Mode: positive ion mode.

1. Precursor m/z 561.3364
561.3419:100 <C30H50NaO8+ precursor>, 227.1274:36 <C12H19O4+>, 213.1114:15 <C11H17O4+>, 189.1119:21 <C9H17O4+>, 125.0962:34, 111.0808:12 <C7H11O+>, 107.0858:18 <C8H11+>, 97.1016:17 <C7H13+>, 95.0860:17 <C7H11+>, 93.0703:13 <C7H9+>
ID: Ion C30H50NaO8+, likely [M+Na]+ of C30H50O8; structure open. A better scan would help confirm this. RT = 285 s

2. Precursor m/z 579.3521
579.3538:100 <C32H51O9+ precursor>, 363.2143:28, 227.1270:17 <C12H19O4+>, 125.0962:32, 123.0421:15, 109.1015:15 <C8H13+>, 109.0651:15 <C7H9O+>, 107.0858:22 <C8H11+>, 95.0860:20 <C7H11+>, 81.0704:17 <C6H9+>
ID: Best ion formula, uncertain: C32H51O9+. A better scan would help confirm this. RT = 285 s

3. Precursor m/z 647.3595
441.2499:21 <C23H37O8+>, 415.2320:20 <C21H35O8+>, 253.1429:22 <C14H21O4+>, 227.1275:100 <C12H19O4+>, 189.1120:45 <C9H17O4+>, 151.1117:27 <C10H15O+>, 133.1012:40 <C10H13+>, 125.0962:61, 107.0859:22 <C8H11+>, 97.1016:31 <C7H13+>
ID: Best ion formula, uncertain: C32H55O13+. This ion alone may not settle the call. RT = 285 s

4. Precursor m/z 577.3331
577.3325:100 <C30H50NaO9+ precursor>, 363.2141:26 <C19H32NaO5+>, 227.1271:24 <C12H19O4+>, 189.1144:20, 125.0962:32, 123.0806:14, 107.0859:20 <C8H11+>, 97.1016:16 <C7H13+>, 95.0859:25 <C7H11+>, 81.0704:17 <C6H9+>
ID: Best ion formula, uncertain: C30H50NaO9+. This ion alone may not settle the call. RT = 285 s

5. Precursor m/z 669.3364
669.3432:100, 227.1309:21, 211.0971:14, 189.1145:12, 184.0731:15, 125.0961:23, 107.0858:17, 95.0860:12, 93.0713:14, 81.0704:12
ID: Low-mass fragments fit 107.0858 C8H11+, 95.0860 C7H11+, 81.0704 C6H9+. No formula scored well. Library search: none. RT = 286 s

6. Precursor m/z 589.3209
401.2165:39 <C20H33O8+>, 383.2059:35 <C20H31O7+>, 227.1275:100 <C12H19O4+>, 213.1119:42 <C11H17O4+>, 189.1119:57 <C9H17O4+>, 175.0964:24 <C8H15O4+>, 153.0909:21 <C9H13O2+>, 125.0962:60, 97.1016:38 <C7H13+>, 83.0860:30 <C6H11+>
ID: Best ion formula, uncertain: C29H49O12+. RT = 286 s

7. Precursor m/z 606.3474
553.2993:22 <C29H45O10+>, 415.2321:26 <C21H35O8+>, 401.2164:53 <C20H33O8+>, 383.2057:38 <C20H31O7+>, 227.1275:100 <C12H19O4+>, 213.1119:47 <C11H17O4+>, 189.1119:51 <C9H17O4+>, 125.0961:47, 97.1015:29 <C7H13+>, 83.0860:22 <C6H11+>
ID: Best ion formula, uncertain: C29H52NO12+. RT = 286 s

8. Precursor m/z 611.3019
611.3025:100 <C29H48NaO12+ precursor>, 437.2138:11 <C21H34NaO8+>, 424.2012:5, 423.1976:20 <C20H32NaO8+>, 227.1274:9 <C12H19O4+>, 213.1120:5 <C11H17O4+>, 211.0939:18 <C9H16NaO4+>, 197.0782:9 <C8H14NaO4+>, 189.1120:5 <C9H17O4+>, 125.0962:8
ID: Best ion formula, uncertain: C29H48NaO12+. RT = 286 s

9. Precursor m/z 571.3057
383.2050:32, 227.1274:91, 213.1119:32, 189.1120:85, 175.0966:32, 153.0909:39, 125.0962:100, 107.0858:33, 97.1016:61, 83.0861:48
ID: Low-mass fragments fit 107.0858 C8H11+, 97.1016 C7H13+, 83.0861 C6H11+. Ranked ion formulas (unconfirmed): C24H47N2O13+ 0.10. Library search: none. RT = 286 s

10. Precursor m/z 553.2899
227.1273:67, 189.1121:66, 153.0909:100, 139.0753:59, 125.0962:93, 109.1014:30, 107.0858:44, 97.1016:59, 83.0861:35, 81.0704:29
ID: Low-mass fragments fit 109.1014 C8H13+, 107.0858 C8H11+, 97.1016 C7H13+, 83.0861 C6H11+, 81.0704 C6H9+. Ranked ion formulas (unconfirmed): C31H41N2O7+ 0.38; C27H47NaO8P+ 0.08. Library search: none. RT = 286 s

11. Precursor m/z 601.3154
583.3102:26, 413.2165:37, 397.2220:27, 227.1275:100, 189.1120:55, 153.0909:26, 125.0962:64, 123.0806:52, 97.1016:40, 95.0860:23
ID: Low-mass fragments fit 97.1016 C7H13+, 95.0860 C7H11+. No formula scored well. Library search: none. RT = 287 s

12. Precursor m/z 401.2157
227.1272:51 <C12H19O4+>, 189.1119:61 <C9H17O4+>, 175.0986:58, 125.0962:100, 111.0806:75 <C7H11O+>, 107.0858:50 <C8H11+>, 97.1016:81 <C7H13+>, 95.0859:45 <C7H11+>, 93.0702:42 <C7H9+>, 83.0861:100 <C6H11+>
ID: Tentatively (AA-BD)2 cylic, O=C1CCCCC(=O)OCCCCOC(=O)CCCCC(=O)OCCCCO1 or a related isomer (C20H32O8, [M+H]+). A better scan would help confirm this. RT = 287 s.
Chance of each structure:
- 40% (AA-BD)2 cylic, O=C1CCCCC(=O)OCCCCOC(=O)CCCCC(=O)OCCCCO1 as [M+H]+
- 3% (AA-BD)2 linear, O=C(O)CCCCC(=O)OCCCCOC(=O)CCCCC(=O)OCCCCO as [M+H-H2O]+
- 57% none of these

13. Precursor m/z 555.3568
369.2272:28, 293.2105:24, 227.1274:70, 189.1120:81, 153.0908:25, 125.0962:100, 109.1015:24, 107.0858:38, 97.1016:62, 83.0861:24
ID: Low-mass fragments fit 109.1015 C8H13+, 107.0858 C8H11+, 97.1016 C7H13+, 83.0861 C6H11+. Ranked ion formulas (unconfirmed): C28H51N4O5S+ 0.11. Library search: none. RT = 288 s

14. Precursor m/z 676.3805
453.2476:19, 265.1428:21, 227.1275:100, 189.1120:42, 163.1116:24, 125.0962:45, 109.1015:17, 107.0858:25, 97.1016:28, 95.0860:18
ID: Low-mass fragments fit 163.1116 C11H15O+, 109.1015 C8H13+, 107.0858 C8H11+, 97.1016 C7H13+, 95.0860 C7H11+. Ranked ion formulas (unconfirmed): C33H59NO11P+ 0.30. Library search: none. RT = 288 s

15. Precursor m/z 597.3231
597.3237:100 <C29H50NaO11+ precursor>, 437.2137:9 <C21H34NaO8+>, 410.2221:5, 409.2189:22 <C20H34NaO7+>, 227.1273:10 <C12H19O4+>, 211.0938:13 <C9H16NaO4+>, 189.1119:6 <C9H17O4+>, 183.0991:6 <C8H16NaO3+>, 125.0961:8, 97.1015:6 <C7H13+>
ID: Best ion formula, uncertain: C29H50NaO11+. RT = 288 s

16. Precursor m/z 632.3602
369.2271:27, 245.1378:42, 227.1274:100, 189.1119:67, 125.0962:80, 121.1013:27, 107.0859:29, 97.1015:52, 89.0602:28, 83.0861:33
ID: Low-mass fragments fit 121.1013 C9H13+, 107.0859 C8H11+, 97.1015 C7H13+, 89.0602 C4H9O2+, 83.0861 C6H11+. Commonly read as 89.0602 (polyethylene glycol unit), though other structures fit. No formula scored well. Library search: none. RT = 288 s

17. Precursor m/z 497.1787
497.1779:100 <C25H30NaO9+ precursor>, 381.0943:14 <C19H18NaO7+>, 277.0683:7 <C12H14NaO6+>, 233.0782:28 <C11H14NaO4+>, 129.0540:7 <C6H9O3+>, 125.0963:8, 109.1027:5, 107.0859:6 <C8H11+>, 99.0444:6 <C5H7O2+>, 95.0869:7
ID: Best ion formula, uncertain: C25H30NaO9+. This ion alone may not settle the call. RT = 288 s

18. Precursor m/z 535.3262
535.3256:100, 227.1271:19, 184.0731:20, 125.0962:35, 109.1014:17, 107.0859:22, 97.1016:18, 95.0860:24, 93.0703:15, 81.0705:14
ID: Low-mass fragments fit 109.1014 C8H13+, 107.0859 C8H11+, 97.1016 C7H13+, 95.0860 C7H11+, 93.0703 C7H9+, 81.0705 C6H9+. Ranked ion formulas (unconfirmed): C31H43N4O4+ 0.08. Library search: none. RT = 289 s

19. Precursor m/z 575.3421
539.3206:24 <C29H47O9+>, 415.2319:28 <C21H35O8+>, 387.2371:53 <C20H35O7+>, 369.2266:41 <C20H33O6+>, 245.1380:22 <C12H21O5+>, 227.1274:93 <C12H19O4+>, 189.1119:100 <C9H17O4+>, 171.1013:27 <C9H15O3+>, 125.0961:100, 97.1015:66 <C7H13+>
ID: Best ion formula, uncertain: C29H51O11+. RT = 289 s

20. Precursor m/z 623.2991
623.3013:100 <C30H48NaO12+ precursor>, 437.2131:13 <C21H34NaO8+>, 435.1976:15 <C21H32NaO8+>, 227.1273:13 <C12H19O4+>, 211.0940:11 <C9H16NaO4+>, 209.0782:28 <C9H14NaO4+>, 189.1121:7 <C9H17O4+>, 125.0961:11, 97.1016:6 <C7H13+>, 95.0860:6 <C7H11+>
ID: Best ion formula, uncertain: C30H48NaO12+. RT = 289 s

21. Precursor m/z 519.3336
519.3329:100 <C30H47O7+ precursor>, 133.1011:5 <C10H13+>, 125.0961:9, 123.0806:5, 121.1016:5 <C9H13+>, 109.1015:6 <C8H13+>, 107.0858:8 <C8H11+>, 95.0860:7 <C7H11+>, 93.0703:6 <C7H9+>, 81.0705:5 <C6H9+>
ID: Best ion formula, uncertain: C30H47O7+. A better scan would help confirm this. RT = 290 s.
Chance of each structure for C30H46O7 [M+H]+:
- 19% Cucurbitacin F, CC(C)(O)C=CC(=O)C(C)(O)C1C(O)CC2(C)C3CC=C4C(CC(O)C(O)C4(C)C)C3(C)C(=O)CC12C
- 4% Saponaceolide A, C=C1CCC(CCC2CCC3(OC2)OC2(O)CCC3(C)OC2(C)C)C(C)(C)C1CC=C1C(=O)OCC1O
- 77% none of these

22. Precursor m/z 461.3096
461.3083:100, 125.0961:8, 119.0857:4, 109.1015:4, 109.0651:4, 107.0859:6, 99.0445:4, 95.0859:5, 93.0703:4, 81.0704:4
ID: Ranked ion formulas (unconfirmed): C24H45O8+ 0.56. Top candidate: [M+H]+ of C24H44O8. If C24H45O8+: main product ions: 119.0857 C9H11+, 109.1015 C8H13+, 109.0651 C7H9O+, 107.0859 C8H11+, 99.0445 C5H7O2+, 95.0859 C7H11+, 93.0703 C7H9+, 81.0704 C6H9+. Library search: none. RT = 290 s

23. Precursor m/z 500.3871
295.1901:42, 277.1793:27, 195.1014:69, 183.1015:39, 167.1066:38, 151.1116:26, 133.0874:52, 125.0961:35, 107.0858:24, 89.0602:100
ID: Low-mass fragments fit 151.1116 C10H15O+, 107.0858 C8H11+, 89.0602 C4H9O2+. Commonly read as 89.0602 (polyethylene glycol unit), though other structures fit. No formula scored well. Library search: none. RT = 291 s

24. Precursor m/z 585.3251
397.2215:57 <C21H33O7+>, 245.1420:22, 227.1274:94 <C12H19O4+>, 189.1119:93 <C9H17O4+>, 153.0909:49 <C9H13O2+>, 125.0962:100, 109.1014:19 <C8H13+>, 107.0858:31 <C8H11+>, 97.1016:73 <C7H13+>, 83.0861:25 <C6H11+>
ID: Best ion formula, uncertain: C30H49O11+. RT = 292 s

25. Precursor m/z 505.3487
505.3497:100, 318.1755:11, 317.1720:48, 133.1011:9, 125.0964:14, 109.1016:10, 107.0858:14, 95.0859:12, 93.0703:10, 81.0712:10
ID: Low-mass fragments fit 133.1011 C10H13+, 109.1016 C8H13+, 107.0858 C8H11+, 95.0859 C7H11+, 93.0703 C7H9+. No formula scored well. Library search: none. RT = 292 s

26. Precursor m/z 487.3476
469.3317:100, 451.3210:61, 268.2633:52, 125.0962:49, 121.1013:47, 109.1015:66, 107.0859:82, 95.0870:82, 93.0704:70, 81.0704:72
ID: Low-mass fragments fit 121.1013 C9H13+, 109.1015 C8H13+, 107.0859 C8H11+, 93.0704 C7H9+, 81.0704 C6H9+. No formula scored well. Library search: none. RT = 292 s

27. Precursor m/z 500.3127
295.1906:66, 195.1016:95 <C11H15O3+>, 183.1017:54 <C10H15O3+>, 167.1066:76 <C10H15O2+>, 133.0858:53, 125.0962:84, 109.1015:65 <C8H13+>, 107.0858:72 <C8H11+>, 95.0860:78 <C7H11+>, 89.0602:100
ID: Best ion formula, uncertain: C26H47NO6P+. This ion alone may not settle the call. RT = 292 s

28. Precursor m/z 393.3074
393.3082:100 <C21H42N2NaO3+ precursor>, 336.3061:12, 335.3028:49 <C19H40N2NaO+>, 291.2485:9, 290.2450:38 <C17H33NNaO+>, 269.2664:5, 268.2632:22 <C17H34NO+>, 126.0526:47 <C4H9NNaO2+>, 125.0962:5, 107.0858:5 <C8H11+>
ID: Tentatively Myristamidopropyl betaine, CCCCCCCCCCCCCC(=O)NCCC[N+](C)(C)CC(=O)[O-] or a related isomer (C21H42N2O3, [M+Na]+). Class: Carboxylic acids and derivatives. RT = 293 s.
Chance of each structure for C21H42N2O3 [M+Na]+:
- 70% Myristamidopropyl betaine, CCCCCCCCCCCCCC(=O)NCCC[N+](C)(C)CC(=O)[O-]
- 30% none of these

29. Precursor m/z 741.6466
371.3265:12 <C21H43N2O3+>, 269.2665:20, 268.2633:100 <C17H34NO+>, 268.2361:5, 140.0681:5
ID: Best ion formula, uncertain: C42H85N4O6+. RT = 293 s.
Chance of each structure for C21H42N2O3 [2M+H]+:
- 30% Myristamidopropyl betaine, CCCCCCCCCCCCCC(=O)NCCC[N+](C)(C)CC(=O)[O-]
- 70% none of these

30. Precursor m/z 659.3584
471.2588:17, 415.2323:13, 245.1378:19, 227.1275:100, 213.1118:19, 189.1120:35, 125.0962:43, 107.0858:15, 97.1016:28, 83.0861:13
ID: Low-mass fragments fit 107.0858 C8H11+, 97.1016 C7H13+, 83.0861 C6H11+. No formula scored well. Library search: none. RT = 293 s

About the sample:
Listed for the study as a whole: Homo sapiens, environmental samples
Instrument: Orbitrap (Q-Exactive)
Preparation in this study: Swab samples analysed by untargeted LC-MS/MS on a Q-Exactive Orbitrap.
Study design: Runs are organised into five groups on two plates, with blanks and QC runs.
Sample metadata: material: swab
